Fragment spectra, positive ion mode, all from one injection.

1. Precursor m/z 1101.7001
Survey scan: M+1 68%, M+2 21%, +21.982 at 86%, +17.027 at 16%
abundant: 665.324
less abundant: 1083.552 / 647.342 / 485.293 / 1043.373
low abundance: 607.354 / 892.534 / 891.510 [C49H71N4O11+] / 988.443 / 486.250 / 339.306 [C25H39+] / 504.299 / 970.463 / 391.327 / 598.474 / 632.304 / 514.395 / 357.248
What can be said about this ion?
[M+H]+ of C60H92N8O11; a weak lead is Aureobasidin A, CCC(C)C1NC(=O)C2CCCN2C(=O)C(Cc2ccccc2)N(C)C(=O)C(Cc2ccccc2)NC(=O)C(C(C)C)N(C)C(=O)C(C(C)CC)OC(=O)C(C(C)(C)O)N(C)C(=O)C(CC(C)C)NC(=O)C(C(C)C)N(C)C1=O or something close to it. Class: Peptidomimetics. A better scan would help confirm this. Estimated probability 0.52. Retention time: 3324 s. Energy setting: 35.
Structure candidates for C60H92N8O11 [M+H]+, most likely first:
  Aureobasidin A, CCC(C)C1NC(=O)C2CCCN2C(=O)C(Cc2ccccc2)N(C)C(=O)C(Cc2ccccc2)NC(=O)C(C(C)C)N(C)C(=O)C(C(C)CC)OC(=O)C(C(C)(C)O)N(C)C(=O)C(CC(C)C)NC(=O)C(C(C)C)N(C)C1=O (0.52)
  CCC(C)C1OC(=O)C(C(C)(C)O)N(C)C(=O)C(CC(C)C)NC(=O)C(C(C)C)N(C)C(=O)C(CC(C)C)NC(=O)C2CCCN2C(=O)C(Cc2ccccc2)N(C)C(=O)C(Cc2ccccc2)NC(=O)C(C(C)C)N(C)C1=O (0.08)
  CCC(C)C1NC(=O)C2CCCN2C(=O)C(Cc2ccccc2)N(C)C(=O)C(Cc2ccccc2)NC(=O)C(C(C)C)N(C)C(=O)C(C(C)CC)OC(=O)C(C(O)CC)N(C)C(=O)C(CC(C)C)NC(=O)C(C(C)C)N(C)C1=O (0.03)
  something else (0.37)

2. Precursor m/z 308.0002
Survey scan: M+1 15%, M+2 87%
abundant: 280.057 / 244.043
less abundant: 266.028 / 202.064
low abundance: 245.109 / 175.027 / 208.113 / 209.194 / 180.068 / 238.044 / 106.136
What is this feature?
Likely inorganic or metal-containing ion. A better scan would help confirm this. Estimated probability 0.78. Retention time: 3322 s. Energy setting: 35.

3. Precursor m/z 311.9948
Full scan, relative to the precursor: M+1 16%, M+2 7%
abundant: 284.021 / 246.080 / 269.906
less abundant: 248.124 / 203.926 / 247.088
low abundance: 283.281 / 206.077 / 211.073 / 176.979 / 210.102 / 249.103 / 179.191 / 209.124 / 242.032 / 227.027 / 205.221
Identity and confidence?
Likely inorganic or metal-containing ion. A better scan would help confirm this. Estimated probability 0.78. Retention time: 3321 s. Energy setting: 35.

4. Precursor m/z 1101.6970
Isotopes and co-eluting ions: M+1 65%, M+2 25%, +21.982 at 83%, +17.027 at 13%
abundant: 665.253 [C32H37N6O10+]
less abundant: 1083.488 / 647.409 / 1043.484 / 485.295
low abundance: 607.333 / 486.305 / 891.468 [C45H63N8O11+] / 892.436 / 970.494 / 339.351 [C20H43N4+] / 988.428 / 745.324 / 504.292 / 632.349 / 391.211 / 598.351 / 1073.471 / 619.255 / 514.267 / 646.793 / 536.003 / 859.322 / 875.334 / 834.392
Identity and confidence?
[M+H]+ of C60H92N8O11; a weak lead is Aureobasidin A, CCC(C)C1NC(=O)C2CCCN2C(=O)C(Cc2ccccc2)N(C)C(=O)C(Cc2ccccc2)NC(=O)C(C(C)C)N(C)C(=O)C(C(C)CC)OC(=O)C(C(C)(C)O)N(C)C(=O)C(CC(C)C)NC(=O)C(C(C)C)N(C)C1=O or something close to it. A better scan would help confirm this. Estimated probability 0.52. Retention time: 3327 s. Energy setting: 35.
Structure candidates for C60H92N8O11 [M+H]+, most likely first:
  Aureobasidin A, CCC(C)C1NC(=O)C2CCCN2C(=O)C(Cc2ccccc2)N(C)C(=O)C(Cc2ccccc2)NC(=O)C(C(C)C)N(C)C(=O)C(C(C)CC)OC(=O)C(C(C)(C)O)N(C)C(=O)C(CC(C)C)NC(=O)C(C(C)C)N(C)C1=O (0.52)
  CCC(C)C1OC(=O)C(C(C)(C)O)N(C)C(=O)C(CC(C)C)NC(=O)C(C(C)C)N(C)C(=O)C(CC(C)C)NC(=O)C2CCCN2C(=O)C(Cc2ccccc2)N(C)C(=O)C(Cc2ccccc2)NC(=O)C(C(C)C)N(C)C1=O (0.08)
  CCC(C)C1NC(=O)C2CCCN2C(=O)C(Cc2ccccc2)N(C)C(=O)C(Cc2ccccc2)NC(=O)C(C(C)C)N(C)C(=O)C(C(C)CC)OC(=O)C(C(O)CC)N(C)C(=O)C(CC(C)C)NC(=O)C(C(C)C)N(C)C1=O (0.03)
  CCC(C)C1NC(=O)C2CCCN2C(=O)C(Cc2ccccc2)N(C)C(=O)C(Cc2ccccc2)NC(=O)C(C(C)C)N(C)C(=O)C(C(C)CC)OC(=O)C(C(C)CO)N(C)C(=O)C(CC(C)C)NC(=O)C(C(C)C)N(C)C1=O (0.03)
  something else (0.34)

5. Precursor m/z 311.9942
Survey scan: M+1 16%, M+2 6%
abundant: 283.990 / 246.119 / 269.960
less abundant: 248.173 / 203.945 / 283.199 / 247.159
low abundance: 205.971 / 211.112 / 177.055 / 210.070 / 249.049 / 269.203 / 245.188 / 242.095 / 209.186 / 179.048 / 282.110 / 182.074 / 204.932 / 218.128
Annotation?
Likely inorganic or metal-containing ion. A better scan would help confirm this. Estimated probability 0.78. Retention time: 3320 s. Energy setting: 35.

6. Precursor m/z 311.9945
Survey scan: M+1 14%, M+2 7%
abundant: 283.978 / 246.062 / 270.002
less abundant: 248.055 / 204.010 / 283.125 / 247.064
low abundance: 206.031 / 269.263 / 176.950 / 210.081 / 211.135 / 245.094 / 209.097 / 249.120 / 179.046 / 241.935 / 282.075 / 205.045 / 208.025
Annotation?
Likely inorganic or metal-containing ion. A better scan would help confirm this. Estimated probability 0.78. Retention time: 3324 s. Energy setting: 35.

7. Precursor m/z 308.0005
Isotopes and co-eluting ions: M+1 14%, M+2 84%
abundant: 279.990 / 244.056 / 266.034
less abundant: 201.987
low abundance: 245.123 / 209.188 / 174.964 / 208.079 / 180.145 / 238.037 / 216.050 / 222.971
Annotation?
Likely inorganic or metal-containing ion. A better scan would help confirm this. Estimated probability 0.78. Retention time: 3328 s. Energy setting: 35.

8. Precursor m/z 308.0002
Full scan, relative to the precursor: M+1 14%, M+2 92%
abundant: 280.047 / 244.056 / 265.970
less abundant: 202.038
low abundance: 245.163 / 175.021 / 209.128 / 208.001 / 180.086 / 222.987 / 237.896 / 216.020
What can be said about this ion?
Likely inorganic or metal-containing ion. A better scan would help confirm this. Estimated probability 0.78. Retention time: 3327 s. Energy setting: 35.

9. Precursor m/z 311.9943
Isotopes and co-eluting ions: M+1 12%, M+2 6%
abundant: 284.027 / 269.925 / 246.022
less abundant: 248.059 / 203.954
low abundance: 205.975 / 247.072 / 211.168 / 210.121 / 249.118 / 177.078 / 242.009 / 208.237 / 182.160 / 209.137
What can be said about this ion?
Likely metal adduct ion. A better scan would help confirm this. Estimated probability 0.69. Retention time: 3323 s. Energy setting: 35.

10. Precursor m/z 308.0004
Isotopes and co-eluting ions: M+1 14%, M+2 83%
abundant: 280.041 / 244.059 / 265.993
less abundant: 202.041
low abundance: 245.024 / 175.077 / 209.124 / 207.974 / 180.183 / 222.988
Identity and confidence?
Likely inorganic or metal-containing ion. A better scan would help confirm this. Estimated probability 0.78. Retention time: 3325 s. Energy setting: 35.

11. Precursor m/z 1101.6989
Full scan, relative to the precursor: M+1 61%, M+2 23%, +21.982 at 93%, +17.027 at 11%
abundant: 665.267
less abundant: 1083.586 / 647.270 / 485.288 / 1043.607 [C56H83N8O11+ loss of C4H10]
low abundance: 607.397 / 486.313 / 892.433 / 745.285 / 891.449 / 988.458 / 339.090 / 970.230 / 632.238 / 391.263 / 1042.940 / 504.348 / 834.401 / 535.740 / 598.536 / 1073.378 / 619.330 / 970.931 / 875.428 / 874.421
What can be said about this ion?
[M+H]+ of C60H92N8O11; a weak lead is Aureobasidin A, CCC(C)C1NC(=O)C2CCCN2C(=O)C(Cc2ccccc2)N(C)C(=O)C(Cc2ccccc2)NC(=O)C(C(C)C)N(C)C(=O)C(C(C)CC)OC(=O)C(C(C)(C)O)N(C)C(=O)C(CC(C)C)NC(=O)C(C(C)C)N(C)C1=O or something close to it. A better scan would help confirm this. Estimated probability 0.52. Retention time: 3326 s. Energy setting: 35.
Structure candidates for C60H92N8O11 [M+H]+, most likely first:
  Aureobasidin A, CCC(C)C1NC(=O)C2CCCN2C(=O)C(Cc2ccccc2)N(C)C(=O)C(Cc2ccccc2)NC(=O)C(C(C)C)N(C)C(=O)C(C(C)CC)OC(=O)C(C(C)(C)O)N(C)C(=O)C(CC(C)C)NC(=O)C(C(C)C)N(C)C1=O (0.52)
  CCC(C)C1OC(=O)C(C(C)(C)O)N(C)C(=O)C(CC(C)C)NC(=O)C(C(C)C)N(C)C(=O)C(CC(C)C)NC(=O)C2CCCN2C(=O)C(Cc2ccccc2)N(C)C(=O)C(Cc2ccccc2)NC(=O)C(C(C)C)N(C)C1=O (0.08)
  CCC(C)C1NC(=O)C2CCCN2C(=O)C(Cc2ccccc2)N(C)C(=O)C(Cc2ccccc2)NC(=O)C(C(C)C)N(C)C(=O)C(C(C)CC)OC(=O)C(C(O)CC)N(C)C(=O)C(CC(C)C)NC(=O)C(C(C)C)N(C)C1=O (0.03)
  something else (0.37)

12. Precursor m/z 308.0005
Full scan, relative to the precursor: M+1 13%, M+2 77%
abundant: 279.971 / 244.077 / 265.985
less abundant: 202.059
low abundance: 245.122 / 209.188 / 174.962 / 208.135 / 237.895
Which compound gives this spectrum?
Likely inorganic or metal-containing ion. A better scan would help confirm this. Estimated probability 0.78. Retention time: 3324 s. Energy setting: 35.

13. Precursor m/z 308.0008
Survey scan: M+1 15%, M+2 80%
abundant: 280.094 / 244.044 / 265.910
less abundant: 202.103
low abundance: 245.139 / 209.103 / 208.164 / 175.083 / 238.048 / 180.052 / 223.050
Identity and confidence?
Likely inorganic or metal-containing ion. A better scan would help confirm this. Estimated probability 0.78. Retention time: 3321 s. Energy setting: 35.

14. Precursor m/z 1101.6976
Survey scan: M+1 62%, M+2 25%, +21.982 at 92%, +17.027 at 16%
abundant: 665.257 [C32H37N6O10+]
less abundant: 1083.605 / 647.288 / 1043.433
low abundance: 485.362 / 892.374 / 607.186 / 486.263 / 970.393 / 891.344 / 339.161 / 504.249 / 988.497 / 514.392 / 536.193 / 1073.487 / 745.407 / 632.354
Best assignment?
[M+H]+ of C60H92N8O11; a weak lead is Aureobasidin A, CCC(C)C1NC(=O)C2CCCN2C(=O)C(Cc2ccccc2)N(C)C(=O)C(Cc2ccccc2)NC(=O)C(C(C)C)N(C)C(=O)C(C(C)CC)OC(=O)C(C(C)(C)O)N(C)C(=O)C(CC(C)C)NC(=O)C(C(C)C)N(C)C1=O or something close to it. A better scan would help confirm this. Estimated probability 0.52. Retention time: 3323 s. Energy setting: 35.
Structure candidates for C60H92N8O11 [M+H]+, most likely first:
  Aureobasidin A, CCC(C)C1NC(=O)C2CCCN2C(=O)C(Cc2ccccc2)N(C)C(=O)C(Cc2ccccc2)NC(=O)C(C(C)C)N(C)C(=O)C(C(C)CC)OC(=O)C(C(C)(C)O)N(C)C(=O)C(CC(C)C)NC(=O)C(C(C)C)N(C)C1=O (0.52)
  CCC(C)C1OC(=O)C(C(C)(C)O)N(C)C(=O)C(CC(C)C)NC(=O)C(C(C)C)N(C)C(=O)C(CC(C)C)NC(=O)C2CCCN2C(=O)C(Cc2ccccc2)N(C)C(=O)C(Cc2ccccc2)NC(=O)C(C(C)C)N(C)C1=O (0.04)
  something else (0.44)

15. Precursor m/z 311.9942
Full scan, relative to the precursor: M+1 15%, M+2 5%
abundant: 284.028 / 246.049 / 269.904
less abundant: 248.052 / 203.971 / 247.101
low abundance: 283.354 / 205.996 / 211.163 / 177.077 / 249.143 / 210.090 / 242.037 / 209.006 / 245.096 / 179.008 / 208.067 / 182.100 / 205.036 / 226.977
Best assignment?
Likely inorganic or metal-containing ion. A better scan would help confirm this. Estimated probability 0.78. Retention time: 3327 s. Energy setting: 35.

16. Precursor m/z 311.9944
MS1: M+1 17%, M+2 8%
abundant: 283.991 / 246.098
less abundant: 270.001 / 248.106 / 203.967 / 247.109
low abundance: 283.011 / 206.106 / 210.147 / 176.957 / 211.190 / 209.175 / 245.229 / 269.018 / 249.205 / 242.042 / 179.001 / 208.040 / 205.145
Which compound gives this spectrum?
Likely inorganic or metal-containing ion. A better scan would help confirm this. Estimated probability 0.78. Retention time: 3326 s. Energy setting: 35.

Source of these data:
Organism listed for the study: Brassica oleracea var. capitata
Acquired on: LTQ-FT (Thermo Fisher Scientific)
Run details: tissue: leaf; organism: Brassica oleracea var. capitata; cultivar: Satsuki Jouou
Study: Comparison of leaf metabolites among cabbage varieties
